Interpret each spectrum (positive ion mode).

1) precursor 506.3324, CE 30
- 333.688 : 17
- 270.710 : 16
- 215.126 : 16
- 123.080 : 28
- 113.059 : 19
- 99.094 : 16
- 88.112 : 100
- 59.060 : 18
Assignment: Fragments with one fitting formula: 123.080 C8H11O+, 113.059 C6H9O2+, 88.112 C5H14N+, 59.060 C2H7N2+. The spectrum may be mixed. Retention 382 s.

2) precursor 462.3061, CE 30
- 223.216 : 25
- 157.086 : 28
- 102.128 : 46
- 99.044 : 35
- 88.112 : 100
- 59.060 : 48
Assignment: Fragments with one fitting formula: 102.128 C6H16N+, 99.044 C5H7O2+, 88.112 C5H14N+, 59.060 C2H7N2+. The spectrum may be mixed. Retention 382 s.

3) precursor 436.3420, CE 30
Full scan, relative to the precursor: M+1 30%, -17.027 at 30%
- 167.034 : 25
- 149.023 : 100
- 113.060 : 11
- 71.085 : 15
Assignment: C26H46NO4+; most likely C26H42O4 as [M+NH4]+. No structure assigned. Likely class: Benzene and substituted derivatives. Estimated probability 0.93. Retention 383 s.
Candidates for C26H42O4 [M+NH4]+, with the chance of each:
0.11 Dinonyl phthalate, CCCCCCCCCOC(=O)c1ccccc1C(=O)OCCCCCCCCC
0.05 Octyl decyl phthalate, CCCCCCCCCCOC(=O)c1ccccc1C(=O)OCCCCCCCC
0.04 1-O-heptyl 2-O-undecyl benzene-1,2-dicarboxylate, CCCCCCCCCCCOC(=O)c1ccccc1C(=O)OCCCCCCC
0.03 bis(2-ethylheptyl) benzene-1,2-dicarboxylate, CCCCCC(CC)COC(=O)c1ccccc1C(=O)OCC(CC)CCCCC
0.77 something else
Fragment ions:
71.085: C5H11+
113.060: C6H9O2+
149.023: C8H5O3+
167.034: C8H7O4+

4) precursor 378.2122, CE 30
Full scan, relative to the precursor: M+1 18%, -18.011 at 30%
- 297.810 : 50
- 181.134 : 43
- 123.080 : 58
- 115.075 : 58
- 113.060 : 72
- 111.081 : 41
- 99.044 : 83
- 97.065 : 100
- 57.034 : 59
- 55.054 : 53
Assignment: C17H32NO8+; most likely C17H28O8 as [M+NH4]+. No structure assigned. Estimated probability 0.89. Retention 383 s.
Candidates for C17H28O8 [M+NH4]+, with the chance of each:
0.29 C(OCC(COCC1CO1)(COCC1CO1)COCC1CO1)C1CO1
0.05 CCC(=O)OCC(COC(=O)CC)(COC(=O)CC)COC(=O)CC
0.66 something else
Fragment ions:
55.054: C4H7+
57.034: C3H5O+
97.065: C6H9O+
99.044: C5H7O2+
111.081: C7H11O+
113.060: C6H9O2+
115.075: C6H11O2+
123.080: C8H11O+

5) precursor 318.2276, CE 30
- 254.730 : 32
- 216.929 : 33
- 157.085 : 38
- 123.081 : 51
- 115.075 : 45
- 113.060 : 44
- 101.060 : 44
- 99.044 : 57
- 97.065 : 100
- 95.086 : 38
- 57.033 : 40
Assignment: Tentative composition C16H32NO5+. Estimated probability 0.83. The spectrum may be mixed. Retention 382 s.
Fragment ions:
57.033: C3H5O+
95.086: C7H11+
97.065: C6H9O+
99.044: C5H7O2+
101.060: C5H9O2+
113.060: C6H9O2+
115.075: C6H11O2+
123.081: C8H11O+
157.085: C8H13O3+

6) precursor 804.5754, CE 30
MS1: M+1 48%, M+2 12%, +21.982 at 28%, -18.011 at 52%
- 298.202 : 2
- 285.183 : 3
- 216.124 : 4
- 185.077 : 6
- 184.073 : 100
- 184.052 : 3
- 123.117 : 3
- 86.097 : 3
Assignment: Tentative composition C43H83NO10P+. Estimated probability 0.63. Retention 382 s.
Fragment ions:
184.073: C5H15NO4P+

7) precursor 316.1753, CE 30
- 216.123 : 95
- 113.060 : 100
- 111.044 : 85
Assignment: Composition C15H26NO6+; not identified further. A better scan would help confirm this. Estimated probability 0.93. The spectrum may be mixed. Retention 382 s.
Fragment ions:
111.044: C6H7O2+
113.060: C6H9O2+
216.123: C10H18NO4+

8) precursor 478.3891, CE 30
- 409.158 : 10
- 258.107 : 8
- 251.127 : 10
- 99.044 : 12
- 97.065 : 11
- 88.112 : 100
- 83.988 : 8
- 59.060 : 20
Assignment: Tentative composition C29H52NO4+. Estimated probability 0.76. The spectrum may be mixed. Retention 382 s.
Fragment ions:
88.112: C5H14N+
97.065: C6H9O+
99.044: C5H7O2+
251.127: C14H19O4+

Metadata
Organism: Caenorhabditis elegans
Mass spectrometer: Thermo Orbitrap ID-X Tribrid
Medium: NGM plates with OP50, 51 mM NaCl
Genotype: osm-8(dr170) mutant
Time: day 1 adult
Material: whole worms (day 1 adults)
Method: positive mode lipidomics, C18
Run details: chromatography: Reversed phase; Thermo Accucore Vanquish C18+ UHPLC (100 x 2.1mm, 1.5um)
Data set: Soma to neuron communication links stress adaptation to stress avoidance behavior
